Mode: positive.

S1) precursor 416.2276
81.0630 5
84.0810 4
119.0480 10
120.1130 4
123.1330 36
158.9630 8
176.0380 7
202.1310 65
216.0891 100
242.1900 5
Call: The ion is C20H34NO8+. A better scan would help confirm this. Much of the strong signal is not assigned to this ion. It comes off at 8.6 min.

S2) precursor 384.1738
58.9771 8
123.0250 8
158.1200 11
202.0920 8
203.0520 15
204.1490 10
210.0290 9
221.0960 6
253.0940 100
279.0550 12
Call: Ion formula probably C21H26N3O2S+. It comes off at 8.6 min.

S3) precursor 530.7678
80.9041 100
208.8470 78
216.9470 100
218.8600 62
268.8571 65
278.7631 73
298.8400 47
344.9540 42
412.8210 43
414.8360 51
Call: Likely inorganic or metal-containing ion. It comes off at 8.7 min.

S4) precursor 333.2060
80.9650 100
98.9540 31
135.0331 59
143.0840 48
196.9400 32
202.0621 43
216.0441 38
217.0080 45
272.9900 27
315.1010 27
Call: Ion formula probably C20H29O4+. Much of the strong signal is not assigned to this ion. It comes off at 8.7 min.

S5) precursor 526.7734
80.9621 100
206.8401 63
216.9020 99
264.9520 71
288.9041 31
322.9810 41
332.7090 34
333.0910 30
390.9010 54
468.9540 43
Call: Likely inorganic or metal-containing ion. It comes off at 8.7 min.

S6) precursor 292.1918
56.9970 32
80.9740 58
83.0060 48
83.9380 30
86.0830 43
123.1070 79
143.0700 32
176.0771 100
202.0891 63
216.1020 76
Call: No confident match or formula. It comes off at 8.7 min.

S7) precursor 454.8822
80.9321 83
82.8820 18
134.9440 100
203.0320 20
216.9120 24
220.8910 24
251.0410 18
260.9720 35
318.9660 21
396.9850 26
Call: Likely inorganic or metal-containing ion. It comes off at 8.7 min.

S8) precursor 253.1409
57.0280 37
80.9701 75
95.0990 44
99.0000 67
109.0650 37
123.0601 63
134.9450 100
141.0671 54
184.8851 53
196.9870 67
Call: No annotation. It comes off at 8.7 min.

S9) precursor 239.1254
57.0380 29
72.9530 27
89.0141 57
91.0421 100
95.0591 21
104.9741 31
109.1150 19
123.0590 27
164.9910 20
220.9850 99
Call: Unassigned. It comes off at 8.7 min.

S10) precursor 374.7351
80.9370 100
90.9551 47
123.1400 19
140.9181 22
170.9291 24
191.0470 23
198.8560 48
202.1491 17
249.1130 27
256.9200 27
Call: Likely inorganic or metal-containing ion. It comes off at 8.8 min.

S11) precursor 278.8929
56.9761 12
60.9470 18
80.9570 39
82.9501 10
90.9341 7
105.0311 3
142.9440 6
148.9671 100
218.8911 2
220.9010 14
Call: Likely inorganic or metal-containing ion. It comes off at 8.8 min.

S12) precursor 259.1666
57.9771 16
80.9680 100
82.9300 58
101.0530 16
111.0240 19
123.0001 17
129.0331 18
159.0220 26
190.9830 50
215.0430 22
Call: Unknown. It comes off at 8.8 min.

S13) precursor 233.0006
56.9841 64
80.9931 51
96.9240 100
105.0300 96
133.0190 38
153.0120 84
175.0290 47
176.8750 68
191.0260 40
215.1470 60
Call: Unknown. It comes off at 8.8 min.

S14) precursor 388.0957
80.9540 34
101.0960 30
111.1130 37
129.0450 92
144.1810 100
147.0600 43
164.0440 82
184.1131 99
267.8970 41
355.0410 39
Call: Unknown. It comes off at 8.9 min.

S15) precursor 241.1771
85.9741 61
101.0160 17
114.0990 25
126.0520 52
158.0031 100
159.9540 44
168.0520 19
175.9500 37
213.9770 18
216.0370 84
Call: Unassigned. It comes off at 8.9 min.

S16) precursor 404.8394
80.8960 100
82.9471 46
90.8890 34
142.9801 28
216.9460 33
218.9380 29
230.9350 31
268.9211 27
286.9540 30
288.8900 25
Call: Likely inorganic or metal-containing ion. It comes off at 8.9 min.

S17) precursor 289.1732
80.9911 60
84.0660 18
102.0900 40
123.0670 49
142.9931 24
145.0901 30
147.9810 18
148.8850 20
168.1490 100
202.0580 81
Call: No confident match or formula. It comes off at 8.9 min.

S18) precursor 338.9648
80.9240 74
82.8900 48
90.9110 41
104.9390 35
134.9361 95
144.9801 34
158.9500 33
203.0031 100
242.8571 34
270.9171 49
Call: Likely inorganic or metal-containing ion. It comes off at 9.0 min.

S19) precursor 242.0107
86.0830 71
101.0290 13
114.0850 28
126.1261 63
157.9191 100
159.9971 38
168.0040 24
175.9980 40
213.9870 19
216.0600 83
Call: Unknown. It comes off at 9.0 min.

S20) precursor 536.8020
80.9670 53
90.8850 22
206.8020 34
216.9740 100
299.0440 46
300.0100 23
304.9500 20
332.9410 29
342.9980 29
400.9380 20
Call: Likely inorganic or metal-containing ion. It comes off at 9.0 min.

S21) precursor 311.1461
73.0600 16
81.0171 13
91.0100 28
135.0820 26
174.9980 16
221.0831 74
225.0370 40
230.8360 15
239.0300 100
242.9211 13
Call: Ion formula probably C14H24NaO6+. Much of the strong signal is not assigned to this ion. It comes off at 9.0 min.

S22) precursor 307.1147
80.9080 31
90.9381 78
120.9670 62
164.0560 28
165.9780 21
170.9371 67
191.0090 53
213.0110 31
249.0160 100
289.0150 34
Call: Unassigned. It comes off at 9.0 min.

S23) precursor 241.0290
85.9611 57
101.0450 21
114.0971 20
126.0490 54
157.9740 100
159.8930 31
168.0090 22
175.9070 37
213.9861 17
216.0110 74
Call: Unassigned. It comes off at 9.0 min.

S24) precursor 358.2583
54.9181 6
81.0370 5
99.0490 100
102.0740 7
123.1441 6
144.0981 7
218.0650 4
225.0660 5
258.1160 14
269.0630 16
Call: Ion formula probably C19H36NO5+. A better scan would help confirm this. Much of the strong signal is not assigned to this ion. It comes off at 9.0 min.

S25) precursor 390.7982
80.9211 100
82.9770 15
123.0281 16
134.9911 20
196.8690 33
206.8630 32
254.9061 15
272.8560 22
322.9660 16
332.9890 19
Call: Likely inorganic or metal-containing ion. It comes off at 9.0 min.

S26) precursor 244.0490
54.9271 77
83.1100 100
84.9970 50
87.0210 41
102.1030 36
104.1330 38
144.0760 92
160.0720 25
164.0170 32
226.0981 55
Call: Not annotated. It comes off at 9.1 min.

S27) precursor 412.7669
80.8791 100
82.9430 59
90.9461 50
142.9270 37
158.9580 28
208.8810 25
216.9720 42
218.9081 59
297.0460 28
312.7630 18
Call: Likely inorganic or metal-containing ion. It comes off at 9.1 min.

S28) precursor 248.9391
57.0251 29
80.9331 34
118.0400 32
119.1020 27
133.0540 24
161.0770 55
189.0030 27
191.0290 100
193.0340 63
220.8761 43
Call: Unassigned. It comes off at 9.1 min.

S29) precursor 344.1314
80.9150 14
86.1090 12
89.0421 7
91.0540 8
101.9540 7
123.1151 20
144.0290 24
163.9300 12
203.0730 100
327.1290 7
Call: Ranked ion formulas (unconfirmed): C19H22NO3S+ (42% of fragment height). It comes off at 9.1 min.

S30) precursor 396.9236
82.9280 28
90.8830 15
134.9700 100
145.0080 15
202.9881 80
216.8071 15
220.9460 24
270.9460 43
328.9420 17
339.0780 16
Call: Likely inorganic or metal-containing ion. It comes off at 9.1 min.

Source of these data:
Organism or sample type: Homo sapiens
Mass spectrometer: Orbitrap Eclipse
Preparation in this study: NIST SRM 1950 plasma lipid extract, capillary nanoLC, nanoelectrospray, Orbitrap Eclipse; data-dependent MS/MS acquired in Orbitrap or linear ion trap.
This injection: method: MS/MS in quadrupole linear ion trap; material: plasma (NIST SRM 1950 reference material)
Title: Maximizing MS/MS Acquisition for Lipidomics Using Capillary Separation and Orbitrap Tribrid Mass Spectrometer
